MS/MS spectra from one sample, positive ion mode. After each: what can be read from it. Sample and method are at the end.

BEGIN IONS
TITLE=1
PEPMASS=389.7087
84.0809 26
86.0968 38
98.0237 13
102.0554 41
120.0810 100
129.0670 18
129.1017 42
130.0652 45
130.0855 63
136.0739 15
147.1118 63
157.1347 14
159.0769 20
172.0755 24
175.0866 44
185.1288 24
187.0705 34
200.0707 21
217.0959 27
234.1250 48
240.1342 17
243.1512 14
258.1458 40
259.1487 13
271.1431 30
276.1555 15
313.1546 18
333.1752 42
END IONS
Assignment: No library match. No formula scored well. Small ions: 159.0769 C6H11N2O3+, 130.0652 C9H8N+, 120.0810 C8H10N+, 102.0554 C4H8NO2+, 98.0237 C4H4NO2+, 86.0968 C5H12N+, 84.0809 C5H10N+. Commonly read as 130.0652 (indole methylene), 120.0810 (phenylalanine immonium), 86.0968 (leucine or isoleucine immonium), though other structures fit. Retention 2.7 min.

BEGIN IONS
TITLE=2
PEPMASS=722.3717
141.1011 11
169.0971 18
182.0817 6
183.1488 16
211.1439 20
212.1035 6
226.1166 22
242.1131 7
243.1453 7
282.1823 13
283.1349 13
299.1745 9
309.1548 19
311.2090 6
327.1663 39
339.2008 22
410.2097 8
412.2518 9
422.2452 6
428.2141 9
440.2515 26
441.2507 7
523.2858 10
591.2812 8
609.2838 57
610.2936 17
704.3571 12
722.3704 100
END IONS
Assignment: Ion C33H52N7O11+, likely [M+H]+ of C33H51N7O11; structure open. Likely class: Polypeptides. Confidence 0.86. Retention 2.7 min.
Peak assignments: m/z 169.0971 C8H13N2O2+; m/z 182.0817 C9H12NO3+; m/z 183.1488 C10H19N2O+; m/z 211.1439 C11H19N2O2+; m/z 212.1035 C9H14N3O3+; m/z 242.1131 C10H16N3O4+; m/z 243.1453 C10H19N4O3+; m/z 282.1823 C14H24N3O3+; m/z 283.1349 C21H17N+•; m/z 339.2008 C15H31O8+; m/z 410.2097 C25H30O5+•; m/z 412.2518 C14H34N7O7+; m/z 440.2515 C20H34N5O6+; m/z 441.2507 C24H33N4O4+; m/z 722.3704 C33H52N7O11+ (precursor)

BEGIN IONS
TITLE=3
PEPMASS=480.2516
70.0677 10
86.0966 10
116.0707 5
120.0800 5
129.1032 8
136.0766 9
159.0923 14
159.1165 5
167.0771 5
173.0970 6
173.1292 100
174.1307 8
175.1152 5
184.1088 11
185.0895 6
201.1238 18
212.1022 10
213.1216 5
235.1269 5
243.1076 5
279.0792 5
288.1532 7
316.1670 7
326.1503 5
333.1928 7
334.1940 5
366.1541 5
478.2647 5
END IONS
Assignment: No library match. No formula scored well. Small ions: 159.0923 C10H11N2+, 116.0707 C5H10NO2+, 86.0966 C5H12N+. Retention 2.9 min.

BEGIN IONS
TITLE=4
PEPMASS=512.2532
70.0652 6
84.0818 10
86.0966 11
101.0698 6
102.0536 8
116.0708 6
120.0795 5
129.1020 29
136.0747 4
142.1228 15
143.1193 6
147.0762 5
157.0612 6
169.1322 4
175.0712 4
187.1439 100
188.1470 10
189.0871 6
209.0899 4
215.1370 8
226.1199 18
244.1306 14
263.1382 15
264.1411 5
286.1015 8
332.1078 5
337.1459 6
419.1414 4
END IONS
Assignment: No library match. No formula scored well. Small ions: 157.0612 C6H9N2O3+, 142.1228 C8H16NO+, 129.1020 C6H13N2O+, 116.0708 C5H10NO2+, 86.0966 C5H12N+, 70.0652 C4H8N+. Retention 2.9 min.

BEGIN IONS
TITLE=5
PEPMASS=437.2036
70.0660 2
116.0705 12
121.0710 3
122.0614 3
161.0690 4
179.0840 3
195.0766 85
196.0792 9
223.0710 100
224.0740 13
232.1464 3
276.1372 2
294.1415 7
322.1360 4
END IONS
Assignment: Tentative composition C20H29N4O7+. Confidence 0.58. Retention 2.5 min.
Peak assignments: m/z 116.0705 C5H10NO2+; m/z 195.0766 C9H11N2O3+; m/z 223.0710 C10H11N2O4+

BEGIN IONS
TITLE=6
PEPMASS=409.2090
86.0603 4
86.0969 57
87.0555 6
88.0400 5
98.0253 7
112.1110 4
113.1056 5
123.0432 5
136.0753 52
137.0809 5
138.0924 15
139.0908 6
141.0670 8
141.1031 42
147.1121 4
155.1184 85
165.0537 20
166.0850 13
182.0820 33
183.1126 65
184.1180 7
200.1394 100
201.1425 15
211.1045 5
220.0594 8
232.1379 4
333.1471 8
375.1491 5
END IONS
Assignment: Tentatively Asn-Leu-Tyr, CC(C)CC(NC(=O)C(N)CC(N)=O)C(=O)NC(Cc1ccc(O)cc1)C(=O)O or a related isomer (C19H28N4O6, [M+H]+). Likely class: Polypeptides. Confidence 0.52. Retention 2.5 min.
Chance of each structure for C19H28N4O6 [M+H]+: Asn-Leu-Tyr, CC(C)CC(NC(=O)C(N)CC(N)=O)C(=O)NC(Cc1ccc(O)cc1)C(=O)O: 42%; Asn-Ile-Tyr, CCC(C)C(NC(=O)C(N)CC(N)=O)C(=O)NC(Cc1ccc(O)cc1)C(=O)O: 10%; other: 48%
Peak assignments: m/z 86.0603 C4H8NO+; m/z 86.0969 C5H12N+; m/z 87.0555 C3H7N2O+; m/z 88.0400 C3H6NO2+; m/z 136.0753 C8H10NO+; m/z 141.1031 C7H13N2O+; m/z 147.1121 C6H15N2O2+; m/z 155.1184 C8H15N2O+; m/z 165.0537 C7H7N3O2+•; m/z 166.0850 C7H10N4O+•; m/z 182.0820 C9H12NO3+; m/z 183.1126 C9H15N2O2+; m/z 200.1394 C9H18N3O2+; m/z 211.1045 C5H15N4O5+

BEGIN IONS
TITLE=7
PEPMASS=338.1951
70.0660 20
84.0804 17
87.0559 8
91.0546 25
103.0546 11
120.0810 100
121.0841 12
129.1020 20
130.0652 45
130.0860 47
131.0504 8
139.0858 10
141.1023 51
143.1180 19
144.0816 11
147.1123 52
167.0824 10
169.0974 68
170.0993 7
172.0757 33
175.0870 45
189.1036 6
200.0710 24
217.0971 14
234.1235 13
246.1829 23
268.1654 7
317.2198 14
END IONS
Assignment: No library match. No formula scored well. Small ions: 147.1123 C6H15N2O2+, 143.1180 C7H15N2O+, 141.1023 C7H13N2O+, 130.0860 C6H12NO2+, 130.0652 C9H8N+, 129.1020 C6H13N2O+, 120.0810 C8H10N+, 103.0546 C8H7+, 91.0546 C7H7+, 87.0559 C3H7N2O+, 84.0804 C5H10N+. Commonly read as 130.0652 (indole methylene), 120.0810 (phenylalanine immonium), 91.0546 (benzyl or tropylium), though other structures fit. Retention 2.7 min.

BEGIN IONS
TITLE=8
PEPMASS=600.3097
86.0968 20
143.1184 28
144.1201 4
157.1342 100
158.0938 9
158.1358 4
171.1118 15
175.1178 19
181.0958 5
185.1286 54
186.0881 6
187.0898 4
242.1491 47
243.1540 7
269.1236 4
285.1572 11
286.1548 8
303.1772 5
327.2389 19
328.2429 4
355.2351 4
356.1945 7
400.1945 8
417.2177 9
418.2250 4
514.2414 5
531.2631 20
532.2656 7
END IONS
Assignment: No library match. No formula scored well. Small ions: 157.1342 C8H17N2O+, 143.1184 C7H15N2O+, 86.0968 C5H12N+. Commonly read as 86.0968 (leucine or isoleucine immonium), though other structures fit. Retention 2.6 min.

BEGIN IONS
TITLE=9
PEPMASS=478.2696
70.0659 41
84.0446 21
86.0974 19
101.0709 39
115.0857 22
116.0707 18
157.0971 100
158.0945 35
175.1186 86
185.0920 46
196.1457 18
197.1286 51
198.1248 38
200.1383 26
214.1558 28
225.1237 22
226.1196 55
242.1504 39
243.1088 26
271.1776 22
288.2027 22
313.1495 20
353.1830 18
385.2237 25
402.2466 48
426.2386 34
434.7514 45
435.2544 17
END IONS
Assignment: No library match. No formula scored well. Small ions: 157.0971 C7H13N2O2+, 116.0707 C5H10NO2+, 101.0709 C4H9N2O+, 84.0446 C4H6NO+. Commonly read as 84.0446 (glutamate or glutamine fragment), though other structures fit. Retention 2.7 min.

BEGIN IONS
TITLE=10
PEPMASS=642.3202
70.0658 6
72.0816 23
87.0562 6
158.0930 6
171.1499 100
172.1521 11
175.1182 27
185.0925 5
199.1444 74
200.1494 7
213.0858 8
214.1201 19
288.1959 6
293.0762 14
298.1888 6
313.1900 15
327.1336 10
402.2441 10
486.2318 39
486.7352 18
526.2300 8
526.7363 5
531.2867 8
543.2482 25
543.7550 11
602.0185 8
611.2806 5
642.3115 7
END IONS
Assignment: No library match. No formula scored well. Small ions: 171.1499 C9H19N2O+, 70.0658 C4H8N+. Retention 2.5 min.

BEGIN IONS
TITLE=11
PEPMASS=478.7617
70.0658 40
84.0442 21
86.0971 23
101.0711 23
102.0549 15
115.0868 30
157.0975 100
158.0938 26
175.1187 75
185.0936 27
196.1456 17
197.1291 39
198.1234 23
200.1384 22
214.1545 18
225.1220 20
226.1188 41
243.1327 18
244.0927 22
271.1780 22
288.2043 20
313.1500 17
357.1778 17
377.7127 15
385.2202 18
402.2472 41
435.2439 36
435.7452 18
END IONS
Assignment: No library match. No formula scored well. Small ions: 157.0975 C7H13N2O2+, 115.0868 C5H11N2O+, 102.0549 C4H8NO2+, 101.0711 C4H9N2O+, 86.0971 C5H12N+, 84.0442 C4H6NO+. Commonly read as 86.0971 (leucine or isoleucine immonium), 84.0442 (glutamate or glutamine fragment), though other structures fit. Retention 2.8 min.

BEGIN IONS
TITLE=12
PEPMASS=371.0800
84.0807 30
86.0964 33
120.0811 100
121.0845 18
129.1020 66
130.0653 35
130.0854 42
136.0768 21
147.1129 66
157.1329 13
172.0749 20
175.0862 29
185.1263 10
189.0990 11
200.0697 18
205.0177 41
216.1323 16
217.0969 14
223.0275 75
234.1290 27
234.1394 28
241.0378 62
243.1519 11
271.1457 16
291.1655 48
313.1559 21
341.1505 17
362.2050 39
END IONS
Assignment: Likely metal adduct ion. A better scan would help confirm this. Confidence 0.77. Retention 2.6 min.

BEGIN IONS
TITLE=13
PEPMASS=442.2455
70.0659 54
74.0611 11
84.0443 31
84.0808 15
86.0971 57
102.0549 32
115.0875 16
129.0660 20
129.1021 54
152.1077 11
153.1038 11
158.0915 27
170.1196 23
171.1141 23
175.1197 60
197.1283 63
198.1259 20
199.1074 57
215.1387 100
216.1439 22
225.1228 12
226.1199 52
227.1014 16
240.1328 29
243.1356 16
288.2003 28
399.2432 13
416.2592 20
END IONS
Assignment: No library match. No formula scored well. Small ions: 129.1021 C6H13N2O+, 129.0660 C5H9N2O2+, 102.0549 C4H8NO2+, 86.0971 C5H12N+, 84.0808 C5H10N+, 84.0443 C4H6NO+. Commonly read as 86.0971 (leucine or isoleucine immonium), 84.0808 (lysine or pipecolate immonium), 84.0443 (glutamate or glutamine fragment), though other structures fit. Retention 2.6 min.

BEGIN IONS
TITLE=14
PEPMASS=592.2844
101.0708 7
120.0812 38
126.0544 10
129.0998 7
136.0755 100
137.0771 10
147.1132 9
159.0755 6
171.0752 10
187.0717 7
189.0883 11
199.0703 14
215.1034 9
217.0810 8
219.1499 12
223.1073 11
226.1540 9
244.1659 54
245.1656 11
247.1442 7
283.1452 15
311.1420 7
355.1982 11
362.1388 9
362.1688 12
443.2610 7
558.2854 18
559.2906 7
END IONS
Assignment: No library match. No formula scored well. Small ions: 147.1132 C6H15N2O2+, 136.0755 C8H10NO+, 120.0812 C8H10N+, 101.0708 C4H9N2O+. Commonly read as 136.0755 (tyrosine immonium), 120.0812 (phenylalanine immonium), though other structures fit. Retention 3.0 min.

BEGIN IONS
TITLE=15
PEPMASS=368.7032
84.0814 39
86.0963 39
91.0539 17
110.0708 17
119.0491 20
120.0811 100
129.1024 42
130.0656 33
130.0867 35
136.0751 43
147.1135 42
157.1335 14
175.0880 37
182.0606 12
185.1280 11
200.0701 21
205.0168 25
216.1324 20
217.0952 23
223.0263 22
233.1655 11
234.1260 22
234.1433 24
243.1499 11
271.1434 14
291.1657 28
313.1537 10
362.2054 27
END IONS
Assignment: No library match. No formula scored well. Small ions: 157.1335 C8H17N2O+, 147.1135 C6H15N2O2+, 130.0867 C6H12NO2+, 130.0656 C9H8N+, 129.1024 C6H13N2O+, 120.0811 C8H10N+, 110.0708 C5H8N3+, 91.0539 C7H7+, 86.0963 C5H12N+, 84.0814 C5H10N+. Commonly read as 130.0656 (indole methylene), 120.0811 (phenylalanine immonium), 110.0708 (histidine immonium), though other structures fit. Retention 2.6 min.

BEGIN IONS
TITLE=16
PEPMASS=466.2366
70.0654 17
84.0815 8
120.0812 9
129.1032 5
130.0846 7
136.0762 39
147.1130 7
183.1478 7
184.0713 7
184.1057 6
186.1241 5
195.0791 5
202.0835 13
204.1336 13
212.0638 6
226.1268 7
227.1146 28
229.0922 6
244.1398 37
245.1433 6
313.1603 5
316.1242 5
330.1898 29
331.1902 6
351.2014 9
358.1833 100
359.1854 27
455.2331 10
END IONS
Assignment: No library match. No formula scored well. Small ions: 147.1130 C6H15N2O2+, 136.0762 C8H10NO+, 120.0812 C8H10N+, 70.0654 C4H8N+. Commonly read as 136.0762 (tyrosine immonium), 70.0654 (proline immonium), though other structures fit. Retention 2.8 min.

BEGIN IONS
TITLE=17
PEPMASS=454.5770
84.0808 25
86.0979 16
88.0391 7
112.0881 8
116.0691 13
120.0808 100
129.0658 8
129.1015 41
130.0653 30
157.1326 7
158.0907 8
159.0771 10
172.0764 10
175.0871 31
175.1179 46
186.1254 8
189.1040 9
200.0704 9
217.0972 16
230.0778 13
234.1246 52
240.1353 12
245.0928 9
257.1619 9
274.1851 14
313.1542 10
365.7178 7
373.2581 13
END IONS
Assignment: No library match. No formula scored well. Small ions: 159.0771 C6H11N2O3+, 130.0653 C9H8N+, 129.0658 C5H9N2O2+, 120.0808 C8H10N+, 88.0391 C3H6NO2+, 84.0808 C5H10N+. Commonly read as 130.0653 (indole methylene), 120.0808 (phenylalanine immonium), 84.0808 (lysine or pipecolate immonium), though other structures fit. Retention 2.9 min.

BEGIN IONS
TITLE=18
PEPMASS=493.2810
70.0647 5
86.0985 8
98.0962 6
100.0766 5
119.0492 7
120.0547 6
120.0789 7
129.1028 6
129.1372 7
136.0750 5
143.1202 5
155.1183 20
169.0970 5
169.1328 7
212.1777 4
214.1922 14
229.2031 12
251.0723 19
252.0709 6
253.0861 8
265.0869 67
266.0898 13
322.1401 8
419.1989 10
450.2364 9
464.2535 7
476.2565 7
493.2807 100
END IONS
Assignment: Tentatively O=C1CC2NCCCNCCCCN(CCCN1)C(=O)C1c3c(cccc32)OC1c1ccc(O)cc1 or a related isomer (C28H36N4O4, [M+H]+). Confidence 0.51. Retention 3.0 min.
Chance of each structure for C28H36N4O4 [M+H]+: O=C1C2c3cc(ccc3OC2c2ccc(O)cc2)C2CC(O)=NCCCN1CCCCNCCCN2: 27%; O=C1CC2NCCCNCCCCN(CCCN1)C(=O)C=Cc1ccc(O)c(c1)Oc1ccc2cc1: 15%; O=C1CC2NCCCNCCCCN(CCCN1)C(=O)C1c3c(cccc32)OC1c1ccc(O)cc1: 14%; other: 44%
Peak assignments: m/z 70.0647 C4H8N+; m/z 98.0962 C6H12N+; m/z 100.0766 C5H10NO+; m/z 119.0492 C8H7O+; m/z 129.1028 C6H13N2O+; m/z 136.0750 C8H10NO+; m/z 155.1183 C8H15N2O+; m/z 169.0970 C8H13N2O2+; m/z 169.1328 C9H17N2O+; m/z 214.1922 C11H24N3O+; m/z 229.2031 C11H25N4O+; m/z 253.0861 C16H13O3+; m/z 265.0869 C17H13O3+; m/z 464.2535 C27H34N3O4+ (CH3N lost); m/z 476.2565 C28H34N3O4+ (NH3 lost); m/z 493.2807 C28H37N4O4+ (precursor)

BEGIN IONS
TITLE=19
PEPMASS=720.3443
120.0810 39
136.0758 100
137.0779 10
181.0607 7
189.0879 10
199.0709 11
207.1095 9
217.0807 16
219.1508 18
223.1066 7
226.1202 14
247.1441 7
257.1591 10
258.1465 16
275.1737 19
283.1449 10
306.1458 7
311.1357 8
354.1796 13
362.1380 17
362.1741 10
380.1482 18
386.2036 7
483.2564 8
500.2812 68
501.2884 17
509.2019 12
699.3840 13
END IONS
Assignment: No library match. No formula scored well. Small ions: 136.0758 C8H10NO+, 120.0810 C8H10N+. Commonly read as 136.0758 (tyrosine immonium), 120.0810 (phenylalanine immonium), though other structures fit. Retention 2.9 min.

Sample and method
Sample origin: Acinonyx jubatus
Acquired on: maXis
Study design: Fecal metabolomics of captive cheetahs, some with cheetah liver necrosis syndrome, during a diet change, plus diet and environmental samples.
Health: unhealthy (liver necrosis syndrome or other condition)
Material: feces
Title: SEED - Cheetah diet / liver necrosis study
Keywords: cheetah, liver, diet, food, fecal
